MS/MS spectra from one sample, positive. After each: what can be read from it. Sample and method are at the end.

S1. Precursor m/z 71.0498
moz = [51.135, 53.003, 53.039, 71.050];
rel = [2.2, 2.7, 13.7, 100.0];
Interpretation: C4H7O+; most likely C4H6O as [M+H]+. No structure assigned. A better scan would help confirm this. Elutes at 0.1 min.
Peaks:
m/z 53.039 C4H5+ (H2O lost)
m/z 71.050 C4H7O+ (precursor)
Structure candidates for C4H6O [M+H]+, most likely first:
Methyl vinyl ketone, C=CC(C)=O: 0.13
Methacrolein, C=C(C)C=O: 0.03
Divinyl ether, C=COC=C: 0.03
something else: 0.81

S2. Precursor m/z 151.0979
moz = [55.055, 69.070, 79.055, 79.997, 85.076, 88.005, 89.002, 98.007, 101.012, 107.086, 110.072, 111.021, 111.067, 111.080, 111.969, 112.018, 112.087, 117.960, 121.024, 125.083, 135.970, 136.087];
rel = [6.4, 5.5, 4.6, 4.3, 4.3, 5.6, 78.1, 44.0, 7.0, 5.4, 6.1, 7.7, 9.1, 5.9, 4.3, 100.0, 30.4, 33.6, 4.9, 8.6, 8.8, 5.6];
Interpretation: Ion formula C7H11N4+; adduct and structure open. A better scan would help confirm this. Much of the strong signal is not assigned to this ion. Elutes at 8.9 min.

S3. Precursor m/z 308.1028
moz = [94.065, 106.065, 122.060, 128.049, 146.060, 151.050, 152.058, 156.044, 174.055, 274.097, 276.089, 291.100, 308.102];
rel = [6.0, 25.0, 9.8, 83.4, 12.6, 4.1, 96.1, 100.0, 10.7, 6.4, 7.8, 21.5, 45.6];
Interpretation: [M+H]+ of C17H13N3O3, probably Toluidine red, Cc1ccc(N=Nc2c(O)ccc3ccccc23)c([N+](=O)[O-])c1. Likely class: Naphthalenes. Elutes at 7.0 min.
Peaks:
m/z 94.065 C6H8N+
m/z 106.065 C7H8N+
m/z 122.060 C7H8NO+
m/z 128.049 C9H6N+
m/z 146.060 C9H8NO+
m/z 151.050 C7H7N2O2+
m/z 152.058 C7H8N2O2+•
m/z 156.044 C10H6NO+
m/z 174.055 C10H8NO2+
m/z 291.100 C17H13N3O2+•
m/z 308.102 C17H14N3O3+ (precursor)
Structure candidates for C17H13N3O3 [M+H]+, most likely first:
Toluidine red, Cc1ccc(N=Nc2c(O)ccc3ccccc23)c([N+](=O)[O-])c1: 0.72
1-[(2-methyl-4-nitrophenyl)diazenyl]naphthalen-2-ol, Cc1cc([N+](=O)[O-])ccc1N=Nc1c(O)ccc2ccccc12: 0.04
1-[(3-methyl-4-nitrophenyl)diazenyl]naphthalen-2-ol, Cc1cc(N=Nc2c(O)ccc3ccccc23)ccc1[N+](=O)[O-]: 0.04
1-[(4-methyl-3-nitrophenyl)diazenyl]naphthalen-2-ol, Cc1ccc(N=Nc2c(O)ccc3ccccc23)cc1[N+](=O)[O-]: 0.03
something else: 0.17

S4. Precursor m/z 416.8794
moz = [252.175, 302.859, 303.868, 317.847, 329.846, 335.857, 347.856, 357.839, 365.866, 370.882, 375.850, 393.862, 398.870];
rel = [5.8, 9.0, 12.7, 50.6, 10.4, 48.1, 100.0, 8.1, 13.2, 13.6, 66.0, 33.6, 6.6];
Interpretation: Likely inorganic or metal-containing ion. Elutes at 1.5 min.

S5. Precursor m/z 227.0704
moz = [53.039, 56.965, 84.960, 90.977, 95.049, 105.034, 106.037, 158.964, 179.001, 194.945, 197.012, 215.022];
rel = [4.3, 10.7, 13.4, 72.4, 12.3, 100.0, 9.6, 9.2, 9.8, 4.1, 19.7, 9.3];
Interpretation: [M+H]+ of C14H10O3; a weak lead is Benzoyl benzoate, O=C(OC(=O)c1ccccc1)c1ccccc1 or something close to it. Much of the strong signal is not assigned to this ion. Elutes at 5.9 min.

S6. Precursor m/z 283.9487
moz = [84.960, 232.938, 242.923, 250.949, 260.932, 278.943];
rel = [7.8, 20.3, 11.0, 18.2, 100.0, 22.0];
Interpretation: Likely inorganic or metal-containing ion. Elutes at 2.1 min.

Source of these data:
MS platform: Q Exactive Plus
Setting: city: Wilmington
Method: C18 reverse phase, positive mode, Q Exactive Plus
State: NC
Material: backyard soil
Extract: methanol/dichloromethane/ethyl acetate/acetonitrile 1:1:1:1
Study: Universtiy of Oklahoma USA soils 2019
